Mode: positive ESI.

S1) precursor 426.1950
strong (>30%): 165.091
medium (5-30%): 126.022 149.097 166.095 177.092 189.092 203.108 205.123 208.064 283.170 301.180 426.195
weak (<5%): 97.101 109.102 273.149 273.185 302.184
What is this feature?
Likely formula C21H31NO6S ([M+H]+, ion C21H32NO6S+). Retention time: 3.3 min.
Annotated peaks: 97.101: C7H13+; 109.102: C8H13+; 126.022: C2H8NO3S+; 149.097: C10H13O+; 165.091: C10H13O2+; 177.092: C11H13O2+; 189.092: C12H13O2+; 203.108: C13H15O2+; 205.123: C13H17O2+; 208.064: C7H14NO4S+; 273.149: C17H21O3+; 273.185: C18H25O2+; 283.170: C19H23O2+; 301.180: C19H25O3+; 426.195: C21H32NO6S+ precursor

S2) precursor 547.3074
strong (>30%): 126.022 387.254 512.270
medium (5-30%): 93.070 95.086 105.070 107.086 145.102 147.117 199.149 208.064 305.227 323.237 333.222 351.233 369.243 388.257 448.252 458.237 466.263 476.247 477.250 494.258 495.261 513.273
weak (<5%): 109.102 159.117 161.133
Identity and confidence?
Neutral losses: H2O + NH3 to 512.270. Small ions: 147.117 C11H15+, 145.102 C11H13+, 107.086 C8H11+, 105.070 C8H9+, 95.086 C7H11+, 93.070 C7H9+. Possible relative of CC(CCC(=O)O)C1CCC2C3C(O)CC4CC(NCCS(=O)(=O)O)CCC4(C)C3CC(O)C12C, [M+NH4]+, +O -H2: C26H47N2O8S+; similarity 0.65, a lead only. Retention time: 3.3 min.

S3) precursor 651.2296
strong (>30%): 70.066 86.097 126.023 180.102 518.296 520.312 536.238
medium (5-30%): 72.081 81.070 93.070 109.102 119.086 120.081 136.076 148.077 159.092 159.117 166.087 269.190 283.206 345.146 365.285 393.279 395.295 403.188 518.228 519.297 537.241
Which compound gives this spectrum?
Small ions: 159.117 C12H15+, 159.092 C10H11N2+, 136.076 C8H10NO+, 120.081 C8H10N+, 119.086 C9H11+, 109.102 C8H13+, 93.070 C7H9+, 86.097 C5H12N+, 81.070 C6H9+, 72.081 C4H10N+, 70.066 C4H8N+. Commonly read as 86.097 (leucine or isoleucine immonium), 70.066 (proline immonium), though other structures fit. Retention time: 3.3 min.

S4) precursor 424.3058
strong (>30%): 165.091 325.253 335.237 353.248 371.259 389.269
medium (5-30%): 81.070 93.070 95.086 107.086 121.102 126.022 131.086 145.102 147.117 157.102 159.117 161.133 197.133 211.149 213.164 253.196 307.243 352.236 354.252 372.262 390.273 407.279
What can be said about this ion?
Likely 3-alpha-7-beta-12-keto, CC(CCC(=O)O)C1CCC2C3C(O)CC4CC(O)CCC4(C)C3CC(=O)C12C or a close isomer (C24H38O5, [M+NH4]+). Likely class: Steroids and steroid derivatives. Retention time: 3.3 min.
Annotated peaks: 81.070: C6H9+; 93.070: C7H9+; 95.086: C7H11+; 107.086: C8H11+; 121.102: C9H13+; 131.086: C10H11+; 145.102: C11H13+; 147.117: C11H15+; 157.102: C12H13+; 159.117: C12H15+; 161.133: C12H17+; 165.091: C10H13O2+; 197.133: C15H17+; 211.149: C16H19+; 213.164: C16H21+; 307.243: C23H31+; 325.253: C23H33O+; 335.237: C24H31O+; 353.248: C24H33O2+; 371.259: C24H35O3+; 389.269: C24H37O4+; 407.279: C24H39O5+
Structure candidates for C24H38O5 [M+NH4]+, most likely first: 3-alpha-7-beta-12-keto, CC(CCC(=O)O)C1CCC2C3C(O)CC4CC(O)CCC4(C)C3CC(=O)C12C (0.46); CC(CCC(=O)O)C1CCC2C3C(=O)C(O)C4CC(O)CCC4(C)C3CCC12C (0.05); 3alpha,12beta-Dihydroxy-11-oxo-5beta-cholan-24-oic Acid, CC(CCC(=O)O)C1CCC2C3CCC4CC(O)CCC4(C)C3C(=O)C(O)C12C (0.04); CC(CCC(=O)O)C1CCC2C3OC(=O)CC4CC(O)CCC4(C)C3CCC12C (0.03); CC(CCC(=O)O)C1CC(=O)C2C3CCC4CC(O)CCC4(C)C3CC(O)C12C (0.03); not listed (0.39)

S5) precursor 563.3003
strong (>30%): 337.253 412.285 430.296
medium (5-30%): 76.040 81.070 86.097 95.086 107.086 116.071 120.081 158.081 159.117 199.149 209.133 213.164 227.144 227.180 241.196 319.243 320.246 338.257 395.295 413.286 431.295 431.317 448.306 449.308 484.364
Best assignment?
The ion is C26H47N2O9S+. Likely class: Steroids and steroid derivatives. Retention time: 3.4 min.
Annotated peaks: 76.040: C2H6NO2+; 81.070: C6H9+; 86.097: C5H12N+; 95.086: C7H11+; 107.086: C8H11+; 116.071: C5H10NO2+; 120.081: C8H10N+; 158.081: C7H12NO3+; 159.117: C12H15+; 199.149: C15H19+; 213.164: C16H21+; 227.144: C16H19O+; 227.180: C17H23+; 241.196: C18H25+; 395.295: C19H43N2O4S+; 431.295: C22H43N2O4S+

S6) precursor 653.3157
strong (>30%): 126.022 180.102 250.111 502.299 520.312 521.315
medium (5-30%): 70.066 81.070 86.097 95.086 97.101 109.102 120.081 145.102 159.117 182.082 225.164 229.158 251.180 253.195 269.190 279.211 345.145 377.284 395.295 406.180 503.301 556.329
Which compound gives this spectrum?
Small ions: 159.117 C12H15+, 145.102 C11H13+, 120.081 C8H10N+, 109.102 C8H13+, 97.101 C7H13+, 95.086 C7H11+, 86.097 C5H12N+, 81.070 C6H9+, 70.066 C4H8N+. Commonly read as 86.097 (leucine or isoleucine immonium), though other structures fit. Retention time: 3.4 min.

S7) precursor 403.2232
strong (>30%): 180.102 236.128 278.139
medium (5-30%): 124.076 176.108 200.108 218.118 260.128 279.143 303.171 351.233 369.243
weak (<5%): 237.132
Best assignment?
Likely formula C22H30N2O5 ([M+H]+, ion C22H31N2O5+). Another ion of the same compound would help confirm this. Retention time: 3.4 min.
Annotated peaks: 124.076: C7H10NO+; 176.108: C11H14NO+; 180.102: C10H14NO2+; 200.108: C13H14NO+; 218.118: C13H16NO2+; 236.128: C13H18NO3+; 260.128: C15H18NO3+; 278.139: C15H20NO4+; 303.171: C17H23N2O3+

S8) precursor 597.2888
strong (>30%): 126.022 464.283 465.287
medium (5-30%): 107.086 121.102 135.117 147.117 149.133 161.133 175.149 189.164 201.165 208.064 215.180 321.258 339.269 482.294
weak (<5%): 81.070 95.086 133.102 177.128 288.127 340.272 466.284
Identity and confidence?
The ion is C26H49N2O9S2+. Likely class: Steroids and steroid derivatives. Retention time: 3.4 min.
Annotated peaks: 81.070: C6H9+; 95.086: C7H11+; 107.086: C8H11+; 121.102: C9H13+; 126.022: C2H8NO3S+; 133.102: C10H13+; 135.117: C10H15+; 147.117: C11H15+; 149.133: C11H17+; 161.133: C12H17+; 175.149: C13H19+; 177.128: C12H17O+; 189.164: C14H21+; 201.165: C15H21+; 208.064: C7H14NO4S+; 215.180: C16H23+; 288.127: C13H22NO4S+; 339.269: C24H35O+; 466.284: C22H44NO7S+

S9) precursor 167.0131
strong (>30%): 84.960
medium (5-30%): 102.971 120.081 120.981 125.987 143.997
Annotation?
Likely calcium adduct ion: CaC5H7N2O2+. Retention time: 3.4 min.

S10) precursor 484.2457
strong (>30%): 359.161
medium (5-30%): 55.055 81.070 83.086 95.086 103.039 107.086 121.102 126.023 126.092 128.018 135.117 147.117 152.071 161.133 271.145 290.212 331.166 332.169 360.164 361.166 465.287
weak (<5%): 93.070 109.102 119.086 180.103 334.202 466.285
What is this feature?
The ion is C26H34N3O6+. Likely class: Tetrapyrroles and derivatives. A better scan would help confirm this. Retention time: 3.4 min.
Annotated peaks: 55.055: C4H7+; 81.070: C6H9+; 83.086: C6H11+; 93.070: C7H9+; 95.086: C7H11+; 103.039: C4H7O3+; 107.086: C8H11+; 109.102: C8H13+; 119.086: C9H11+; 121.102: C9H13+; 126.092: C7H12NO+; 135.117: C10H15+; 147.117: C11H15+; 152.071: C8H10NO2+; 161.133: C12H17+; 180.103: C10H14NO2+; 271.145: C16H19N2O2+; 290.212: C18H28NO2+; 331.166: C18H23N2O4+; 334.202: C19H28NO4+; 359.161: C19H23N2O5+

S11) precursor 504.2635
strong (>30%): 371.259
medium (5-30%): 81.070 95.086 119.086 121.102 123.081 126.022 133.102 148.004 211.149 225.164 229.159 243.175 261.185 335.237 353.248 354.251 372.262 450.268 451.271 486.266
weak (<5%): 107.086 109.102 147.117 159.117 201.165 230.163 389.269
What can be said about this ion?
The ion is C24H42NO8S+. Retention time: 3.5 min.

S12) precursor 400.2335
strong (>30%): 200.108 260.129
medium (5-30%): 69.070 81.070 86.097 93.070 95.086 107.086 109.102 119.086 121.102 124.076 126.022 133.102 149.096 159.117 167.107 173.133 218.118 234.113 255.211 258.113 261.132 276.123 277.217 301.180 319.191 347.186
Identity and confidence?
Tentative composition C20H34NO7+. A better scan would help confirm this. Retention time: 3.5 min.
Annotated peaks: 69.070: C5H9+; 81.070: C6H9+; 93.070: C7H9+; 95.086: C7H11+; 107.086: C8H11+; 109.102: C8H13+; 119.086: C9H11+; 121.102: C9H13+; 133.102: C10H13+; 149.096: C10H13O+; 159.117: C12H15+; 167.107: C10H15O2+; 173.133: C13H17+; 200.108: C13H14NO+; 218.118: C13H16NO2+; 255.211: C19H27+; 277.217: C18H29O2+; 301.180: C19H25O3+; 319.191: C19H27O4+; 347.186: C20H27O5+

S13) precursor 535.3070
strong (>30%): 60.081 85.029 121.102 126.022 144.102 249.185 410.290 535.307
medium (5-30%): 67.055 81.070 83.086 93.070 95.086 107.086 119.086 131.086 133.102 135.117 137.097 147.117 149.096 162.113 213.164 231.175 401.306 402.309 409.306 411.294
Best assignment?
Likely formula C25H46N2O8S ([M+H]+, ion C25H47N2O8S+). Retention time: 3.5 min.
Annotated peaks: 60.081: C3H10N+; 67.055: C5H7+; 81.070: C6H9+; 83.086: C6H11+; 85.029: C4H5O2+; 93.070: C7H9+; 95.086: C7H11+; 107.086: C8H11+; 119.086: C9H11+; 121.102: C9H13+; 126.022: C2H8NO3S+; 131.086: C10H11+; 133.102: C10H13+; 135.117: C10H15+; 137.097: C9H13O+; 144.102: C7H14NO2+; 147.117: C11H15+; 149.096: C10H13O+; 162.113: C7H16NO3+; 213.164: C16H21+; 231.175: C16H23O+; 249.185: C16H25O2+; 409.306: C23H41N2O4+; 410.290: C23H40NO5+; 535.307: C25H47N2O8S+ precursor
Structure candidates for C25H46N2O8S [M+H]+, most likely first: C[N+](C)(C)CC(CC(=O)[O-])OC(=O)CCCCCCCC=CCCCCCC(=O)NCCS(=O)(=O)O (in silico) (0.18); not listed (0.82)

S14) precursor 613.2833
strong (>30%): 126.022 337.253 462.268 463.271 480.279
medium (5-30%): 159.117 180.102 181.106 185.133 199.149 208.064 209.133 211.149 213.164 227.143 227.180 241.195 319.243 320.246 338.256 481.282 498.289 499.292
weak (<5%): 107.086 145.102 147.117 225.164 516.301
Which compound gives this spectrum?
The ion is C26H49N2O10S2+. Likely class: Steroids and steroid derivatives. Retention time: 3.5 min.
Annotated peaks: 107.086: C8H11+; 126.022: C2H8NO3S+; 145.102: C11H13+; 147.117: C11H15+; 159.117: C12H15+; 180.102: C10H14NO2+; 185.133: C14H17+; 199.149: C15H19+; 208.064: C7H14NO4S+; 211.149: C16H19+; 213.164: C16H21+; 225.164: C17H21+; 227.143: C16H19O+; 227.180: C17H23+; 241.195: C18H25+; 516.301: C26H46NO7S+

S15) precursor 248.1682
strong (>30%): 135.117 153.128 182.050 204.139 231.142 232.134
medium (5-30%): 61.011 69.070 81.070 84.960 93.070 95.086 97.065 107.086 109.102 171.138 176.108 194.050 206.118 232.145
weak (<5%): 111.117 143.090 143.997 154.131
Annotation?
Neutral losses: NH3 to 231.142. Small ions: 171.138 C10H19O2+, 69.070 C5H9+. Retention time: 3.5 min.

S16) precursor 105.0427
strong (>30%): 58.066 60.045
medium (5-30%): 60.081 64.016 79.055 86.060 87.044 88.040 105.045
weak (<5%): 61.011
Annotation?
The ion is C4H6N2Na+. Another ion of the same compound would help confirm this. Some main peaks are unassigned, so the spectrum may be mixed. Retention time: 3.5 min.

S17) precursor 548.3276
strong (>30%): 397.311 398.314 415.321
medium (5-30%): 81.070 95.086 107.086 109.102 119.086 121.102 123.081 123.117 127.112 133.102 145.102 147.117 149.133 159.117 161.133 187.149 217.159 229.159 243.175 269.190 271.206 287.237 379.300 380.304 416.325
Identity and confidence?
Likely formula C27H46O8S ([M+NH4]+, ion C27H50NO8S+). Retention time: 3.6 min.

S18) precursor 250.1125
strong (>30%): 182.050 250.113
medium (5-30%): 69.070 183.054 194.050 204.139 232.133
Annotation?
Tentatively N-(3-methylbut-2-enyl)-2-methylsulfanyl-7H-purin-6-amine, CSc1nc(NCC=C(C)C)c2[nH]cnc2n1 (C11H15N5S, [M+H]+). Likely class: Imidazopyrimidines. Retention time: 3.6 min.
Annotated peaks: 69.070: C5H9+; 182.050: C6H8N5S+; 194.050: C7H8N5S+; 250.113: C11H16N5S+ precursor
Structure candidates for C11H15N5S [M+H]+, most likely first: N-(3-methylbut-2-enyl)-2-methylsulfanyl-7H-purin-6-amine, CSc1nc(NCC=C(C)C)c2[nH]cnc2n1 (0.69); not listed (0.31)

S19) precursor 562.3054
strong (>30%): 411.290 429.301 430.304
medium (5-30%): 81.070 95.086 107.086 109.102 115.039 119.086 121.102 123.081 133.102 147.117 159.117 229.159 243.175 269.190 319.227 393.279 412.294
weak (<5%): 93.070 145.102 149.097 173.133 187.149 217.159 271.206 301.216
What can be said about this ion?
Likely formula C27H44O9S ([M+NH4]+, ion C27H48NO9S+). Retention time: 3.6 min.

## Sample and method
Sample origin: Mus musculus
MS platform: Q-Exactive
This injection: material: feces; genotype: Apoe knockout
Dataset: ApoEKO IHC mousegut
